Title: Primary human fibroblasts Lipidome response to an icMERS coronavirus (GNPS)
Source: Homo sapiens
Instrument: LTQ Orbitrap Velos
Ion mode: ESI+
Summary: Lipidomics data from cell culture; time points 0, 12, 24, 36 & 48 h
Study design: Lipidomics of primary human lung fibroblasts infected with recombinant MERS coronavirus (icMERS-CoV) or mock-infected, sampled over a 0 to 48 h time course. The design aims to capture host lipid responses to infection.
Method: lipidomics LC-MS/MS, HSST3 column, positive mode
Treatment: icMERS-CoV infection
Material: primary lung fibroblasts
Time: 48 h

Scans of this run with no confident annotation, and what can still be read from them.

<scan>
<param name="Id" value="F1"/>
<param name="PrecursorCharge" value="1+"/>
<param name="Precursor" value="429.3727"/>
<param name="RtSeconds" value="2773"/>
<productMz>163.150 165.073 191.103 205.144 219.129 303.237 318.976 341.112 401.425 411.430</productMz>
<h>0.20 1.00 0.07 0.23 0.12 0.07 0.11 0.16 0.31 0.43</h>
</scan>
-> Best ion formula, uncertain: C29H49O2+. A better scan would help confirm this. Much of the strong signal is not assigned to this ion.

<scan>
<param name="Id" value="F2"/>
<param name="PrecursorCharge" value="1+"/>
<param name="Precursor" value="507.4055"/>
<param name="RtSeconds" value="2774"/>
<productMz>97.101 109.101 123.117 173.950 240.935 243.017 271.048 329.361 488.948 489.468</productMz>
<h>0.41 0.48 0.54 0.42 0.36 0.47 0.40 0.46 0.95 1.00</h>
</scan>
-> Small ions: 123.117 C9H15+, 109.101 C8H13+, 97.101 C7H13+. No confident formula. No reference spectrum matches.

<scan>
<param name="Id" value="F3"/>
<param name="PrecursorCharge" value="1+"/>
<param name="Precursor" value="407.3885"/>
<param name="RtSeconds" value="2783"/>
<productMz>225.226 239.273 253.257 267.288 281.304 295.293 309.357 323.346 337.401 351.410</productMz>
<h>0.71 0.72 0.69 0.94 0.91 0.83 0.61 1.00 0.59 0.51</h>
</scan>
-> Composition C27H51O2+; not identified further. A better scan would help confirm this. Much of the strong signal is not assigned to this ion.

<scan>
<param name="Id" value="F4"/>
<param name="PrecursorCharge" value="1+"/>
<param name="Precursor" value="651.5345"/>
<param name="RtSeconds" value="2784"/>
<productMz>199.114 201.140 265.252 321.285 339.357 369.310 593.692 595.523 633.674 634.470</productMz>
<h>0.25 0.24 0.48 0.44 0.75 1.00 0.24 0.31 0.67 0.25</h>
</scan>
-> Best ion formula, uncertain: C43H71O4+. A better scan would help confirm this.

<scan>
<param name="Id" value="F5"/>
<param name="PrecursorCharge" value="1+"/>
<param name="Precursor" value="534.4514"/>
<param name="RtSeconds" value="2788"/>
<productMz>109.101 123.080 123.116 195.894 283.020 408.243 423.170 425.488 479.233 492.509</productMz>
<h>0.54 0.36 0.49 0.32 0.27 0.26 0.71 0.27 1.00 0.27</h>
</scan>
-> Best ion formula, uncertain: C33H60NO4+. A better scan would help confirm this.

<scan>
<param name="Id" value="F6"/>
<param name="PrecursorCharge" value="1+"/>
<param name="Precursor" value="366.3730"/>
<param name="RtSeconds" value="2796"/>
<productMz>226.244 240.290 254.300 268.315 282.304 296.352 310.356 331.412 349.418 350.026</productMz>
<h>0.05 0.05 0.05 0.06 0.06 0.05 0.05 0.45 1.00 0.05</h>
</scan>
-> Composition C24H48NO+; not identified further. A better scan would help confirm this. Much of the strong signal is not assigned to this ion.

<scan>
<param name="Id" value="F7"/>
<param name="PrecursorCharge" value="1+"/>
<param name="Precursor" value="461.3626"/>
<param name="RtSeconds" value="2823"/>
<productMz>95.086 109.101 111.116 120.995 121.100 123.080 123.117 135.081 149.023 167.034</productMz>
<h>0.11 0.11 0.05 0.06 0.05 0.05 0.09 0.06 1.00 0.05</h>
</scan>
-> Likely formula C29H48O4 ([M+H]+, ion C29H49O4+). Class: Benzene and substituted derivatives. Confidence 0.86.
Candidates for C29H48O4 [M+H]+, with the chance of each: 1-O-decyl 2-O-undecyl benzene-1,2-dicarboxylate, CCCCCCCCCCCOC(=O)c1ccccc1C(=O)OCCCCCCCCCC (0.19); 2-henicosoxycarbonylbenzoic acid, CCCCCCCCCCCCCCCCCCCCCOC(=O)c1ccccc1C(=O)O (0.07); 1-O-decyl 2-O-(9-methyldecyl) benzene-1,2-dicarboxylate, CCCCCCCCCCOC(=O)c1ccccc1C(=O)OCCCCCCCCC(C)C (0.03); none of these (0.71)
Annotated peaks: 167.034 C8H7O4+; 149.023 C8H5O3+; 135.081 C9H11O+; 123.117 C9H15+; 123.080 C8H11O+; 121.100 C9H13+; 111.116 C8H15+; 109.101 C8H13+; 95.086 C7H11+

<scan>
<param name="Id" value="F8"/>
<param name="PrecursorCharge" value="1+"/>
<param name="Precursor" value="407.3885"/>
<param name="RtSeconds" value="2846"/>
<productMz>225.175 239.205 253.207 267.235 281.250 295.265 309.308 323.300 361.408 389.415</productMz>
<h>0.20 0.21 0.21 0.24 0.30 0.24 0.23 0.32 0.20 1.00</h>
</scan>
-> Composition C27H51O2+; not identified further. A better scan would help confirm this. Much of the strong signal is not assigned to this ion.

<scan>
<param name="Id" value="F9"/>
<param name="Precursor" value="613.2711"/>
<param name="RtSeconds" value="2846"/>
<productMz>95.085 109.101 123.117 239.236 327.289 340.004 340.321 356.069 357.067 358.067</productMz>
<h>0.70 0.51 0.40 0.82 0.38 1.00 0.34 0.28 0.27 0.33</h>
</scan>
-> Small ions: 123.117 C9H15+, 109.101 C8H13+, 95.085 C7H11+. No confident formula. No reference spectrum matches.

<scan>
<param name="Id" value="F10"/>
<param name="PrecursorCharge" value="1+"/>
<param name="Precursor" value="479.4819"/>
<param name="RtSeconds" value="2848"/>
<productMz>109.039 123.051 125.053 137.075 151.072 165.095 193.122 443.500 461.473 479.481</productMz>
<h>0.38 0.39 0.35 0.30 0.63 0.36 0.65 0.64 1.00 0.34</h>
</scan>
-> Best ion formula, uncertain: C32H63O2+. Much of the strong signal is not assigned to this ion.

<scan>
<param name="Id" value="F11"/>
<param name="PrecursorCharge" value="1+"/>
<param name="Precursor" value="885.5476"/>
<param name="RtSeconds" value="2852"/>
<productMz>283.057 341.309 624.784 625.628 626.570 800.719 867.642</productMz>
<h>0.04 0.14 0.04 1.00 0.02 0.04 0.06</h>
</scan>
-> Tentatively the lipid PI 38:5 (C47H81O13P, [M+H]+). Confidence 0.51.

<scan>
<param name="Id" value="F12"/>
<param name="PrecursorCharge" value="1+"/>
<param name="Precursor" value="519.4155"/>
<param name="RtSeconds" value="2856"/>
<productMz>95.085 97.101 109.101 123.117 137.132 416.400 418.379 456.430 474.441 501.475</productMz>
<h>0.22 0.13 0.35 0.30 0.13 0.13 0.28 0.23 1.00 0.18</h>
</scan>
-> Small ions: 137.132 C10H17+, 123.117 C9H15+, 109.101 C8H13+, 97.101 C7H13+, 95.085 C7H11+. No confident formula. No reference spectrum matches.

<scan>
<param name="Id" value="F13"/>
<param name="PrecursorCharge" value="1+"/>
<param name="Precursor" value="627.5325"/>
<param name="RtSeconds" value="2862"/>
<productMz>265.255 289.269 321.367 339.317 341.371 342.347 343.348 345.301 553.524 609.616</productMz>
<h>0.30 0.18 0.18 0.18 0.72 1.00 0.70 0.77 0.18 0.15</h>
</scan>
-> Composition C41H71O4+; not identified further. A better scan would help confirm this.

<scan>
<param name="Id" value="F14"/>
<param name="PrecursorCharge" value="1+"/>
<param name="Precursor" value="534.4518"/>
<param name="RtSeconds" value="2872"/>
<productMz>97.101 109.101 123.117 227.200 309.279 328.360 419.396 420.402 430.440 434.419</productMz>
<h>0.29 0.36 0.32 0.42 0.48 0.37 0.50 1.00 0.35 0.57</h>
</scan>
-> Best ion formula, uncertain: C33H60NO4+. Confidence 0.51.
Annotated peaks: 430.440 C30H56N+; 309.279 C20H37O2+; 227.200 C14H27O2+; 123.117 C9H15+; 109.101 C8H13+; 97.101 C7H13+

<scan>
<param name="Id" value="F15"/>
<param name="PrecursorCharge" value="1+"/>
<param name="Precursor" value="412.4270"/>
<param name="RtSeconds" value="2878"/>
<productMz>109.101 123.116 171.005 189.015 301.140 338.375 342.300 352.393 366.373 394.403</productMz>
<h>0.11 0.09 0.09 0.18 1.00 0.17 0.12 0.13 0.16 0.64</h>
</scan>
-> Small ions: 109.101 C8H13+. No confident formula. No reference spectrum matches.

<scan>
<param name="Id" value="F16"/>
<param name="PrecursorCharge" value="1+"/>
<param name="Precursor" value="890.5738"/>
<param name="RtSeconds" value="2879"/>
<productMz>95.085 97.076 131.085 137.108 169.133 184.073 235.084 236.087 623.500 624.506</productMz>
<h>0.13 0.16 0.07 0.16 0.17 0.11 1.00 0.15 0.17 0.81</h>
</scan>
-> Small ions: 137.108 C8H13N2+, 131.085 C10H11+, 97.076 C5H9N2+, 95.085 C7H11+. No confident formula. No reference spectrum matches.

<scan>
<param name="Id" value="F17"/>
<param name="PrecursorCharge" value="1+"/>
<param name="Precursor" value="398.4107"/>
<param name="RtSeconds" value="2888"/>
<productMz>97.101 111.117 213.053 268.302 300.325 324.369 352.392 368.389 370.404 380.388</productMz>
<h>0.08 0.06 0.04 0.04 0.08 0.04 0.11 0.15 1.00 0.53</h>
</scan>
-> Small ions: 111.117 C8H15+, 97.101 C7H13+. No confident formula. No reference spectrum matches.

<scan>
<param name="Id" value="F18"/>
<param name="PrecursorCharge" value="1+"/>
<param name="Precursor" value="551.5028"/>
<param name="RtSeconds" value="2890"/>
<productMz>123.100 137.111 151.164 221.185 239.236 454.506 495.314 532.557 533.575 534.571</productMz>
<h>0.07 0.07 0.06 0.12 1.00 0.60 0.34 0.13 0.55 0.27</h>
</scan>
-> Best ion formula, uncertain: C35H67O4+.

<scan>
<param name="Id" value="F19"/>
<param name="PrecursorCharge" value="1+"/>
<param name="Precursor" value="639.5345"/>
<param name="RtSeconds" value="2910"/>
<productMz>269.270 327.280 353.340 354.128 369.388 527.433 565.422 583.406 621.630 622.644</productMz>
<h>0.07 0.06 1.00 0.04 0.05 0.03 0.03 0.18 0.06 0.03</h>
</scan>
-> Best ion formula, uncertain: C42H71O4+.
Annotated peaks: 353.340 C23H45O2+

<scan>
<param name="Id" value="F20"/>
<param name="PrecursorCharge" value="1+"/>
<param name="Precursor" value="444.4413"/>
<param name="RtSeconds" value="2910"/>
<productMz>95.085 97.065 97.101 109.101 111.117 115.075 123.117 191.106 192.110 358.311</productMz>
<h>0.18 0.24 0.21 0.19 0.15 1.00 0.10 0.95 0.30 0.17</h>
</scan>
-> Small ions: 123.117 C9H15+, 111.117 C8H15+, 109.101 C8H13+, 97.101 C7H13+, 95.085 C7H11+. No confident formula. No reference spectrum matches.

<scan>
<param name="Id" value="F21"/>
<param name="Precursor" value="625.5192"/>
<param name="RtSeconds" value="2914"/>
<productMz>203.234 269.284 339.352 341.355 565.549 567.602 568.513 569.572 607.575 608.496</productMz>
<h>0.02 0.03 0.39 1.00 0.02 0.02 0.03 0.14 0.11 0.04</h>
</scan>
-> Best ion formula, uncertain: C41H69O4+. A better scan would help confirm this. Much of the strong signal is not assigned to this ion.

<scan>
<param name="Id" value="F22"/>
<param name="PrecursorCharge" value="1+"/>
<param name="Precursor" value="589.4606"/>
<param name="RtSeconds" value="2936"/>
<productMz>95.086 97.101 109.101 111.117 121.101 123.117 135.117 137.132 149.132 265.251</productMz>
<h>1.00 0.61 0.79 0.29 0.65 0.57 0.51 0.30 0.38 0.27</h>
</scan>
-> Small ions: 149.132 C11H17+, 137.132 C10H17+, 135.117 C10H15+, 123.117 C9H15+, 121.101 C9H13+, 111.117 C8H15+, 109.101 C8H13+, 97.101 C7H13+, 95.086 C7H11+. Candidate ion formulas, none certain: C40H61O3+, score 0.45; C33H66O6P+, score 0.19. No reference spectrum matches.

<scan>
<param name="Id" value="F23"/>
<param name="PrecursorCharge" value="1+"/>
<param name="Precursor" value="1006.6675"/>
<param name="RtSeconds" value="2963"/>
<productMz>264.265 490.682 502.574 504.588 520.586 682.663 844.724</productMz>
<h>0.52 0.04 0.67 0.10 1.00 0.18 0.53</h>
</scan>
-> Best ion formula, uncertain: C52H96NO17+. Much of the strong signal is not assigned to this ion.

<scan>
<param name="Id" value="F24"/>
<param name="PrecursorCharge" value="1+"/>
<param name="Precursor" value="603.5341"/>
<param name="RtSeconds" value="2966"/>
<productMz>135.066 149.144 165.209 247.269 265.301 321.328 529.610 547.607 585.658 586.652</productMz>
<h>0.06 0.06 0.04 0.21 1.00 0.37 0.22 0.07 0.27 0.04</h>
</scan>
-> Best ion formula, uncertain: C39H71O4+.

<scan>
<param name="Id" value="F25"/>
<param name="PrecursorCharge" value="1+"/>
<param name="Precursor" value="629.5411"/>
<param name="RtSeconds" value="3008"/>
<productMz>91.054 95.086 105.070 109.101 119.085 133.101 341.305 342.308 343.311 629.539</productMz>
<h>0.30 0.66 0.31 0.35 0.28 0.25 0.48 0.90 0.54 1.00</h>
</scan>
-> Small ions: 133.101 C10H13+, 119.085 C9H11+, 109.101 C8H13+, 105.070 C8H9+, 95.086 C7H11+, 91.054 C7H7+. No confident formula. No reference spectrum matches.

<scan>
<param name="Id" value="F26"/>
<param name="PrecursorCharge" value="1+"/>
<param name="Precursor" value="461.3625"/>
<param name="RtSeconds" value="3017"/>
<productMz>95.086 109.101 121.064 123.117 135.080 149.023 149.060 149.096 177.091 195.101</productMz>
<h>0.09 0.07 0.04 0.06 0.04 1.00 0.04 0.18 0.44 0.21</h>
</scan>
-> Best ion formula, uncertain: C29H49O4+. Confidence 0.88.
Annotated peaks: 195.101 C11H15O3+; 177.091 C11H13O2+; 149.096 C10H13O+; 149.060 C9H9O2+; 149.023 C8H5O3+; 135.080 C9H11O+; 123.117 C9H15+; 121.064 C8H9O+; 109.101 C8H13+; 95.086 C7H11+

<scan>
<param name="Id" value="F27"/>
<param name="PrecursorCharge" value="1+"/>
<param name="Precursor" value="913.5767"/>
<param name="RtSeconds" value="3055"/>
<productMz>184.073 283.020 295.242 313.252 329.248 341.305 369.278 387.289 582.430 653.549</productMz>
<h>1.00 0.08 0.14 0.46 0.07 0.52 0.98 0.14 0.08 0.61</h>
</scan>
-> No confident formula. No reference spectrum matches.

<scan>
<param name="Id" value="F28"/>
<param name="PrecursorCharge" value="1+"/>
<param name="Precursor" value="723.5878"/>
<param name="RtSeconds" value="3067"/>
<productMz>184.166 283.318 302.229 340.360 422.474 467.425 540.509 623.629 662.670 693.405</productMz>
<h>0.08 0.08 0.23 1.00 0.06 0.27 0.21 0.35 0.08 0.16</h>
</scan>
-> Best ion formula, uncertain: C42H79N2O7+. A better scan would help confirm this.

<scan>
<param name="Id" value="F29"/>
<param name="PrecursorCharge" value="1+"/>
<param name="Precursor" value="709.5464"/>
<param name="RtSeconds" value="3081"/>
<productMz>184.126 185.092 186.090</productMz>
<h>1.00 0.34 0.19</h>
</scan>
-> Tentatively the lipid PC 29:0 (C37H74NO8P, [M+NH4]+). A better scan would help confirm this. Confidence 0.60.
Annotated peaks: 186.090 C12H12NO+; 185.092 C8H13N2O3+

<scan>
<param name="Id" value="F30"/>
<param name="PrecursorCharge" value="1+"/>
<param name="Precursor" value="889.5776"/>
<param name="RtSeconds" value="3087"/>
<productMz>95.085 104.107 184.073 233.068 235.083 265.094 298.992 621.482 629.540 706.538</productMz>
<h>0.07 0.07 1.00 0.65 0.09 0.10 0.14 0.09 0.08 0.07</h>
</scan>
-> Small ions: 104.107 C5H14NO+, 95.085 C7H11+. No confident formula. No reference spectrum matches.
